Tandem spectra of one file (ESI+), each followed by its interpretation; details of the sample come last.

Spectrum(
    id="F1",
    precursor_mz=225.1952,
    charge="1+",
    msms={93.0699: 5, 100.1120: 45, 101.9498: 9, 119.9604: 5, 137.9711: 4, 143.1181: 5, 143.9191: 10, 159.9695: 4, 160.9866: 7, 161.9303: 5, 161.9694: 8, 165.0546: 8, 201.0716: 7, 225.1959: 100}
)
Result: [M+H]+ of C13H24N2O; a weak lead is Dicyclohexylurea, O=C(NC1CCCCC1)NC1CCCCC1 or something close to it. Eluted at 337 s.

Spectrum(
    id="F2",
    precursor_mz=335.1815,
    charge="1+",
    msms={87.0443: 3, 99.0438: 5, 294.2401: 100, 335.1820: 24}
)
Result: Best ion formula, uncertain: C17H28NaO5+. This ion alone may not settle the call. Much of the strong signal is not assigned to this ion. Eluted at 339 s.

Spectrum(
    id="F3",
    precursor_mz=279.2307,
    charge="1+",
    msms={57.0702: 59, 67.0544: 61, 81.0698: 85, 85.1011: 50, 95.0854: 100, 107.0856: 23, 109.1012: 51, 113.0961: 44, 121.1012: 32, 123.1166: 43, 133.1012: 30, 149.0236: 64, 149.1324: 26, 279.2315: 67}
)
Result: Tentatively the lipid FA 18:2;O (C18H32O3, [M+H-H2O]+). Confidence 0.53. Eluted at 341 s.
Assigned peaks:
279.2315 C18H31O2+ precursor
149.1324 C11H17+
133.1012 C10H13+
123.1166 C9H15+
121.1012 C9H13+
113.0961 C7H13O+
109.1012 C8H13+
107.0856 C8H11+
95.0854 C7H11+
85.1011 C6H13+
81.0698 C6H9+
67.0544 C5H7+
57.0702 C4H9+

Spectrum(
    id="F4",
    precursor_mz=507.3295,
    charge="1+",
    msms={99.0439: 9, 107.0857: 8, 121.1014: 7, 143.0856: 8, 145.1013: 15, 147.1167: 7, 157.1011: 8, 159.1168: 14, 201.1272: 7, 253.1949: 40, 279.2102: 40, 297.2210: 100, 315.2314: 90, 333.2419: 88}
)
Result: Best ion formula, uncertain: C29H47O7+. Confidence 0.81. Eluted at 343 s.
Assigned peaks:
333.2419 C21H33O3+
315.2314 C21H31O2+
297.2210 C21H29O+
253.1949 C19H25+
201.1272 C14H17O+
159.1168 C12H15+
157.1011 C12H13+
147.1167 C11H15+
145.1013 C11H13+
143.0856 C11H11+
121.1014 C9H13+
107.0857 C8H11+
99.0439 C5H7O2+

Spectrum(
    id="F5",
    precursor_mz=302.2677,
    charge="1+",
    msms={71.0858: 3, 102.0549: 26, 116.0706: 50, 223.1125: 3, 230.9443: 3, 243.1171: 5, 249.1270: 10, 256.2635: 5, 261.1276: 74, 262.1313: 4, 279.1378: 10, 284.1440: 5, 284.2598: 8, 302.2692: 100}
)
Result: Composition C17H36NO3+; not identified further. Eluted at 343 s.

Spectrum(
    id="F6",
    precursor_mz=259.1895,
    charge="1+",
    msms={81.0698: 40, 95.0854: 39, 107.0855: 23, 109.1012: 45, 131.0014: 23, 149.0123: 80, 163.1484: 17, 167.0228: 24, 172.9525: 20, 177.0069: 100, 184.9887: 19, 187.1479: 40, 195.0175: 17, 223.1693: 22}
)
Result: Composition C14H27O4+; not identified further. A better scan would help confirm this. Much of the strong signal is not assigned to this ion. Eluted at 344 s.

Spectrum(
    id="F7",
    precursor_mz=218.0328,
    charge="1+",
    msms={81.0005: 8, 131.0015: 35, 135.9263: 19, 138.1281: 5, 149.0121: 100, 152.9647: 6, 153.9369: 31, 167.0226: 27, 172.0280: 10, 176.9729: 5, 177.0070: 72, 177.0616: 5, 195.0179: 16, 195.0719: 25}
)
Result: Reads as metal adduct ion. A better scan would help confirm this. Confidence 0.82. Eluted at 344 s.

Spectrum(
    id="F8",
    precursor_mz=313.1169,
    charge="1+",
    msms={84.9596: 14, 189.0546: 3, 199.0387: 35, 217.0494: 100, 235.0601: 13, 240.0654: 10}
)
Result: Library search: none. Tentative formulas, best first: C17H17N2O4+, score 0.83. If right, neutral C17H16N2O4, [M+H]+. If C17H17N2O4+: assigned ions: 240.0654 C14H10NO3+, 217.0494 C12H9O4+, 199.0387 C12H7O3+. Eluted at 344 s.

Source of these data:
Sample origin: Ceratotherium simum
Acquired on: Q Exactive
Extract: 50% methanol
Method: LC-MS/MS, Q Exactive, DDA
Material: feces
Title: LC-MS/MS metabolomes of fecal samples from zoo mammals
Tags: Feces
